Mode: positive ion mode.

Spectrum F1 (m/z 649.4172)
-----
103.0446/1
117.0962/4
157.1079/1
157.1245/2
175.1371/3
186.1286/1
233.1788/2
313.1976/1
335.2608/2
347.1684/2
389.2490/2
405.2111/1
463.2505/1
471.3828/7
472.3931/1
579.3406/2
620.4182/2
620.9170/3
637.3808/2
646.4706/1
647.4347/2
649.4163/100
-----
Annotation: Fragments with one fitting formula: 157.1245 C9H17O2+. No formula scored well. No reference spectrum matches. RT = 467 s

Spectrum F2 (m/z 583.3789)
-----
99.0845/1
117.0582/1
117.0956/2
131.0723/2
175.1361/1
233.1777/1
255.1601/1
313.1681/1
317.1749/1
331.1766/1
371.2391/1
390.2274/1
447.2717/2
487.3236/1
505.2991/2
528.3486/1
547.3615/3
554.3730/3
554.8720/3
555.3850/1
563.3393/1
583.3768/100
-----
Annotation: Precursor loses CO to 555.3850, 2 H2O to 547.3615. No formula scored well. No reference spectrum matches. RT = 471 s

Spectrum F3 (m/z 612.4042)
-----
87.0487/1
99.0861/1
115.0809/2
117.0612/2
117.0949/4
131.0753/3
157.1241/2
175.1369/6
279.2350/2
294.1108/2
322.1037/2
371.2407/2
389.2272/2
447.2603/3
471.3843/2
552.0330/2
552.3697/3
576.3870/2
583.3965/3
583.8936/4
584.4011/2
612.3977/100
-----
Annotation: Precursor loses 2 H2O to 576.3870, C2H8NO4P to 471.3843. Fragments with one fitting formula: 157.1241 C9H17O2+. No formula scored well. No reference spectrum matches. RT = 482 s

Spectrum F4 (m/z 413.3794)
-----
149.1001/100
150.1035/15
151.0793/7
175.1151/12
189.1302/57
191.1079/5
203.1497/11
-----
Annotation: Best ion formula, uncertain: C29H49O+. This scan alone may not settle the call. Much of the strong signal is not assigned to this ion. RT = 483 s

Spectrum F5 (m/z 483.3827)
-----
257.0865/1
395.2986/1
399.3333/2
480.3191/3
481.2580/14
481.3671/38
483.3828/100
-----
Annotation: Best ion formula, uncertain: C30H52NaO3+. This scan alone may not settle the call. RT = 488 s

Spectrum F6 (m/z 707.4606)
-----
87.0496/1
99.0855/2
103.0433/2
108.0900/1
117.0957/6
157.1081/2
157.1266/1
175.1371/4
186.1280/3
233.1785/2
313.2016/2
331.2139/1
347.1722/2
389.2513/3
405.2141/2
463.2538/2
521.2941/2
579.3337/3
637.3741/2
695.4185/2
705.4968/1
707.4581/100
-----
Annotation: Best ion formula, uncertain: C34H68NaO13+. This scan alone may not settle the call. RT = 488 s

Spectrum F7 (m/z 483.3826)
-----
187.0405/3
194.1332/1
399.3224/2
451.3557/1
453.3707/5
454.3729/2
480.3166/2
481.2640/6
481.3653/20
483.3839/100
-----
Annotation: Precursor loses CH2O to 453.3707. Best ion formula, uncertain: C30H52NaO3+. This scan alone may not settle the call. RT = 490 s

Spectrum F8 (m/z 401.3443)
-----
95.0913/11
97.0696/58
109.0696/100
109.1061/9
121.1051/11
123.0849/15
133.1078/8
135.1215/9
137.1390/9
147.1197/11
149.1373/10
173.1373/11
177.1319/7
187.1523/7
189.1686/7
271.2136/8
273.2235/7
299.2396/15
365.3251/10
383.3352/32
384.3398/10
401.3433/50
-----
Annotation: Precursor loses H2O to 383.3352, 2 H2O to 365.3251. Assigned ions: 383.3352 C27H43O+, 365.3251 C27H41+, 299.2396 C21H31O+, 273.2235 C19H29O+. Ion C27H45O2+, likely [M+H]+ of C27H44O2; structure open. Much of the strong signal is not assigned to this ion. RT = 490 s

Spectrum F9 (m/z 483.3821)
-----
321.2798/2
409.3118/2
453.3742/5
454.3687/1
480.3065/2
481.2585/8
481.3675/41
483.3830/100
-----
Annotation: Precursor loses CH2O to 453.3742. Best ion formula, uncertain: C30H52NaO3+. This scan alone may not settle the call. RT = 491 s

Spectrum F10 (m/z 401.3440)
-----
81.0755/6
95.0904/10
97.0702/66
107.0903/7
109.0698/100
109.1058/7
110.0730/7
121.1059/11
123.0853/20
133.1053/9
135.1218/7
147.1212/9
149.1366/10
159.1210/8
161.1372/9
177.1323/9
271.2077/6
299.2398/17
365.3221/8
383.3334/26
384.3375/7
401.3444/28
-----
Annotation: Precursor loses H2O to 383.3334. Fragment formulas: 383.3334 C27H43O+, 365.3221 C27H41+, 299.2398 C21H31O+, 271.2077 C19H27O+. Ion C27H45O2+, likely [M+H]+ of C27H44O2; structure open. Much of the strong signal is not assigned to this ion. RT = 493 s

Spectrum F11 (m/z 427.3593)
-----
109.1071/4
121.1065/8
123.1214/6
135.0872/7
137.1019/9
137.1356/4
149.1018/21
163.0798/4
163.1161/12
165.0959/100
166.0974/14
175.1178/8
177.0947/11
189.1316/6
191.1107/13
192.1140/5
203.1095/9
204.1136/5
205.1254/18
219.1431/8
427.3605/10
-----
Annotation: Best ion formula, uncertain: C29H47O2+. This scan alone may not settle the call. Much of the strong signal is not assigned to this ion. RT = 497 s

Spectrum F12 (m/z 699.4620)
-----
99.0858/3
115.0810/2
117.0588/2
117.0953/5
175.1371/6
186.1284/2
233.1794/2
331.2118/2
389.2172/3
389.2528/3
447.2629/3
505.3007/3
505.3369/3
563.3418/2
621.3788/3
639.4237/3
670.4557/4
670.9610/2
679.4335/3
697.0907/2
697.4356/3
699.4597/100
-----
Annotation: No formula scored well. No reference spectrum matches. RT = 517 s

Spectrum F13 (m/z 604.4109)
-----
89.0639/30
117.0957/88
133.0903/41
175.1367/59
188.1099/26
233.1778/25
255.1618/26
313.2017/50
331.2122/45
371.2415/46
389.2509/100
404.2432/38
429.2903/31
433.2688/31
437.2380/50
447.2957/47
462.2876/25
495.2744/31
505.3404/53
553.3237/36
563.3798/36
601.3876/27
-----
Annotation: Best ion formula, uncertain: C28H62NO10S+. The call may need more than this one scan. RT = 520 s

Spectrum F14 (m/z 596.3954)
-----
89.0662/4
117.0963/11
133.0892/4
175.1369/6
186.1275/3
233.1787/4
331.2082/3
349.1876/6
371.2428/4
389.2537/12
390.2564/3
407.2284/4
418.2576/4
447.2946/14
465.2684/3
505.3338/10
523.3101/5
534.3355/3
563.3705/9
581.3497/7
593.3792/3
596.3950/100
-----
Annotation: Precursor loses C3H9NO2 to 505.3338. No formula scored well. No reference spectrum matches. RT = 534 s

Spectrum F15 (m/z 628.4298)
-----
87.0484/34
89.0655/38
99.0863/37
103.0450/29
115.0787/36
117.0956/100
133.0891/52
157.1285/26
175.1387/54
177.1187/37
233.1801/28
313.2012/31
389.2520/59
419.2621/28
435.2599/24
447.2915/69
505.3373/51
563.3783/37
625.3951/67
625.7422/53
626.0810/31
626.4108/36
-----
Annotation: Likely siloxane background ion. This scan alone may not settle the call. Confidence 0.93. RT = 539 s

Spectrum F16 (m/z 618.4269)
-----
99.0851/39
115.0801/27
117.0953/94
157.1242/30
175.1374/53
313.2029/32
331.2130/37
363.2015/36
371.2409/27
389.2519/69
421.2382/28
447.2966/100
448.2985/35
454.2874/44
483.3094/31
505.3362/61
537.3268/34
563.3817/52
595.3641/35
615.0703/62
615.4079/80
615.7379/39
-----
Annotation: Fragments with one fitting formula: 157.1242 C9H17O2+. No formula scored well. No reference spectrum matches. RT = 557 s

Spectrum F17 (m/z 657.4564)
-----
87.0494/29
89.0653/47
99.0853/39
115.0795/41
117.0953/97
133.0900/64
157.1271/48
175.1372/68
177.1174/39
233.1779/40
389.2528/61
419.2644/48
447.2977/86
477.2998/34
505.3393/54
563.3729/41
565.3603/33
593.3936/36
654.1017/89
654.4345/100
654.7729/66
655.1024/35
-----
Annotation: Best ion formula, uncertain: C34H66NaO10+. The call may need more than this one scan. Much of the strong signal is not assigned to this ion. RT = 573 s

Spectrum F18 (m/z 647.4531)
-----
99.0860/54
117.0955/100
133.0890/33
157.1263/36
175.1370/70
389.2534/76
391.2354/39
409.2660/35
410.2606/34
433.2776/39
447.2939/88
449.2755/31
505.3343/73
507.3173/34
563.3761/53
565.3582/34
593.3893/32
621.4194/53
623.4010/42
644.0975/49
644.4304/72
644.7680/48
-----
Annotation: Best ion formula, uncertain: C36H64NaO8+. The call may need more than this one scan. Much of the strong signal is not assigned to this ion. RT = 589 s

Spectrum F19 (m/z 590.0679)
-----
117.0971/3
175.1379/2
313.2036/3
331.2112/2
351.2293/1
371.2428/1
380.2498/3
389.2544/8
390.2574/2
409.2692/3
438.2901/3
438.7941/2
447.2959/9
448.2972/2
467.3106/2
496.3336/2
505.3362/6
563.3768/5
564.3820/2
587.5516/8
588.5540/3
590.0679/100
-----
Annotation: Likely inorganic or metal-containing ion. This scan alone may not settle the call. Confidence 0.78. RT = 604 s

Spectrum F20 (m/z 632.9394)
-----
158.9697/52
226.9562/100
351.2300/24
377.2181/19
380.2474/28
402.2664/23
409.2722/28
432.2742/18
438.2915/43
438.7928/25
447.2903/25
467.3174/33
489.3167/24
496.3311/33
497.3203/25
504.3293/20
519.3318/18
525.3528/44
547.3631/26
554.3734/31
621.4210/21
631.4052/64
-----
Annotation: Likely inorganic or metal-containing ion. This scan alone may not settle the call. Confidence 0.78. RT = 713 s

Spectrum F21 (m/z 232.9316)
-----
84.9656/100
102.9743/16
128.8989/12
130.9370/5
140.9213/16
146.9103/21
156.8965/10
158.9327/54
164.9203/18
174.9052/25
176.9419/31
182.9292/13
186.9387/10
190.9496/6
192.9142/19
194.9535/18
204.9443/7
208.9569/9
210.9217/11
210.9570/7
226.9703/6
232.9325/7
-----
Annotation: Likely inorganic or metal-containing ion. Confidence 0.80. RT = 749 s

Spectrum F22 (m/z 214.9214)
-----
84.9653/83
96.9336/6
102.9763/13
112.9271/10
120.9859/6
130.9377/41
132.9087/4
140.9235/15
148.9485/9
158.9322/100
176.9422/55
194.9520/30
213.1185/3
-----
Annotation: Likely inorganic or metal-containing ion. Confidence 0.80. RT = 749 s

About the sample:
Organism or sample type: Mus musculus
MS platform: impact
Study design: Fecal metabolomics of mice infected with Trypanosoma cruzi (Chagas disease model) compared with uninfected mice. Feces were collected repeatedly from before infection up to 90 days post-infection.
Treatment: uninfected control
Health: healthy
Method: LC-MS C18 positive ESI, maXis Impact
Material: feces
Latitude and longitude as deposited: 32.84 N, 117.26 W
Extract: 50% methanol
Infection phase: post
Time: day 7 post-infection
